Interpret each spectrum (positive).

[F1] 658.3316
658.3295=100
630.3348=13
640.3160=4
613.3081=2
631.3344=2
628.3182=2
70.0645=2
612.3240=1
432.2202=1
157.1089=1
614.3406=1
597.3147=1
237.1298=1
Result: Neutral losses: CO to 630.3348, CH2O to 628.3182, CH3NO to 613.3081, CH2O2 to 612.3240. Fragments with one fitting formula: 70.0645 C4H8N+. Formula: undetermined. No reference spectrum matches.

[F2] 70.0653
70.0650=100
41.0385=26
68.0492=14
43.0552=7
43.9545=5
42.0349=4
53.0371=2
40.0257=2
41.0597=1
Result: Ion formula probably C4H8N+. The call may need more than this one scan.

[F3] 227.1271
167.0691=100 C9H11O3+ (loss of C3H8O)
85.0273=81 C4H5O2+ (loss of C8H14O2)
55.0531=57
121.0645=55 C8H9O+ (loss of C4H10O3)
167.8591=50
55.0170=42 C3H3O+ (loss of C9H16O3)
93.0698=34 C7H9+ (loss of C5H10O4)
160.0729=28
158.1026=27
107.0866=26
121.1000=26
105.0692=25 C8H9+ (loss of C4H10O4)
194.0261=24
163.0204=24
Result: Ion formula probably C12H19O4+. The call may need more than this one scan. Confidence 0.58.
Candidates for C12H18O4 [M+H]+, with the chance of each: 1,6-Bis(acryloyloxy)hexane, C=CC(=O)OCCCCCCOC(=O)C=C: 0.26 | (3-methyl-5-prop-2-enoyloxypentyl) prop-2-enoate, C=CC(=O)OCCC(C)CCOC(=O)C=C: 0.04 | none of these: 0.70

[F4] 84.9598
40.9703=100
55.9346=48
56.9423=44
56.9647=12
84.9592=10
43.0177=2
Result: Likely inorganic or metal-containing ion. Confidence 0.80.

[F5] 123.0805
123.0797=100 C8H11O+ (precursor)
43.0182=71 C2H3O+ (loss of C6H8)
67.0544=54 C5H7+ (loss of C3H4O)
81.9373=24
77.0383=19 C6H5+ (loss of C2H6O)
105.0683=14
41.0387=11 C3H5+ (loss of C5H6O)
79.0536=11 C6H7+ (loss of C2H4O)
55.0545=10 C4H7+ (loss of C4H4O)
95.0492=9 C6H7O+ (loss of C2H4)
81.0697=8 C6H9+ (loss of C2H2O)
108.0570=7 C7H8O+•
55.0178=6 C3H3O+ (loss of C5H8)
104.9575=4
Result: C8H11O+; most likely C8H10O as [M+H]+. No structure assigned. Confidence 0.78.

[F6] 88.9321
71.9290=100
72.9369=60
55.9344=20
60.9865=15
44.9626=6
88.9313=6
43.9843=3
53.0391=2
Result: Likely inorganic or metal-containing ion. Confidence 0.80.

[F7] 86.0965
43.0542=100 C3H7+ (loss of C2H5N)
44.0499=72 C2H6N+ (loss of C3H6)
41.0387=67 C3H5+ (loss of C2H7N)
56.0494=17 C3H6N+ (loss of C2H6)
44.9920=16
86.0954=16 C5H12N+ (precursor)
56.9346=15
57.9423=11
49.9906=10
58.0638=10
53.9389=8
45.0332=7
44.0126=7
40.9686=6
Result: C5H12N+; most likely C5H11N as [M+H]+. No structure assigned. Confidence 0.85.
Candidates for C5H11N [M+H]+, with the chance of each: 1-propylaziridine, CCCN1CC1: 0.05 | 3-methylbutan-1-imine, CC(C)CC=N: 0.05 | pentan-2-imine, CCCC(C)=N: 0.04 | none of these: 0.86

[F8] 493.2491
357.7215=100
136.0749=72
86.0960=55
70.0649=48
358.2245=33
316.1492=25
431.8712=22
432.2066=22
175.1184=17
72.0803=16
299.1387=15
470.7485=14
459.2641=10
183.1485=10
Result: Fragments with one fitting formula: 86.0960 C5H12N+, 72.0803 C4H10N+, 70.0649 C4H8N+. Often a marker: 86.0960 (leucine or isoleucine immonium), 70.0649 (proline immonium); isomers are possible. Formula: undetermined. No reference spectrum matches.

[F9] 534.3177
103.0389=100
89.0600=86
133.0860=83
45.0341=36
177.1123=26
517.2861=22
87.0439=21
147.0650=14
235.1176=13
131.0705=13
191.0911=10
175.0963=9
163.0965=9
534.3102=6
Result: Fragments with one fitting formula: 163.0965 C7H15O4+, 133.0860 C6H13O3+, 131.0705 C6H11O3+, 103.0389 C4H7O3+, 89.0600 C4H9O2+, 87.0439 C4H7O2+, 45.0341 C2H5O+. Often a marker: 133.0860 (polyethylene glycol unit), 89.0600 (polyethylene glycol unit); isomers are possible. Formula candidates: C28H44N3O7+ 0.39; C26H49NO8P+ 0.11. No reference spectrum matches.

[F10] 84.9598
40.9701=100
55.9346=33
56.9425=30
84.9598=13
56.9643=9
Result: Likely inorganic or metal-containing ion. Confidence 0.80.

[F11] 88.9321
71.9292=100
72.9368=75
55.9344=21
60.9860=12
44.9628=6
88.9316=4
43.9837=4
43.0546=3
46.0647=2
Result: Likely inorganic or metal-containing ion. Confidence 0.80.

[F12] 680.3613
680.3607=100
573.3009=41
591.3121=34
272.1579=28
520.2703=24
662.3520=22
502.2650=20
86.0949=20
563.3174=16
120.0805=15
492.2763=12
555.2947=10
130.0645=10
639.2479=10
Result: Fragments with one fitting formula: 130.0645 C9H8N+, 120.0805 C8H10N+. Often a marker: 130.0645 (indole methylene), 120.0805 (phenylalanine immonium); isomers are possible. Formula: undetermined. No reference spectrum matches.

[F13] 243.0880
243.0880=100 C12H11N4O2+ (precursor)
172.0858=58 C10H10N3+ (loss of C2HNO2)
198.0659=49 C11H8N3O+ (loss of CH3NO)
200.0820=12 C11H10N3O+ (loss of HNCO)
69.0697=5
145.0761=5 C9H9N2+ (loss of C3H2N2O2)
132.0561=4 C7H6N3+ (loss of C5H5NO2)
161.0967=4
128.0632=4
139.0746=4
71.0475=4
226.0615=4 C12H8N3O2+ (loss of NH3)
136.1210=4
182.0791=4
Result: Likely lumichrome, Cc1cc2nc3[nH]c(=O)[nH]c(=O)c3nc2cc1C (C12H10N4O2, [M+H]+). Confidence 0.86.
Candidates for C12H10N4O2 [M+H]+, with the chance of each: lumichrome, Cc1cc2nc3[nH]c(=O)[nH]c(=O)c3nc2cc1C: 0.86 | none of these: 0.14

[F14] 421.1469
421.1449=100 C19H26NaO9+ (precursor)
245.1137=24 C13H18NaO3+ (loss of C6H8O6)
403.1330=12
163.0009=6 C6H4NaO4+
361.1271=6 C19H21O7+ (loss of H5NaO2)
341.1309=5
217.0280=4
359.1452=3 C18H24NaO6+ (loss of CH2O3)
346.9848=3
94.9964=3 CH3O5+
60.0429=2
317.1371=2 C18H21O5+ (loss of CH5NaO4)
367.0923=2
86.0932=2
Result: Ion formula probably C19H26NaO9+. Confidence 0.71.

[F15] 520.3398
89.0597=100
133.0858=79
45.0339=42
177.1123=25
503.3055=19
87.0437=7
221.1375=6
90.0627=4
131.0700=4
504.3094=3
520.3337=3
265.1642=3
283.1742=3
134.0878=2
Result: Formula candidates: C26H51NO7P+ 0.58. Top candidate: [M+H]+ of C26H50NO7P. Under C26H51NO7P+: assigned ions: 87.0437 C4H7O2+, 45.0339 C2H5O+. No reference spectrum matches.

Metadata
Organism or sample type: Homo sapiens
Instrument: 6545 Q-TOF LC/MS
Study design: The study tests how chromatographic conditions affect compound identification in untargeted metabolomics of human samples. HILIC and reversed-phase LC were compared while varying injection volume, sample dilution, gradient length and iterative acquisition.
Dose: 40 uL injection
Study: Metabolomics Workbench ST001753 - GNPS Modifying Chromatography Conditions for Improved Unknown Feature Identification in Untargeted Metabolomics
Keywords: GNPS
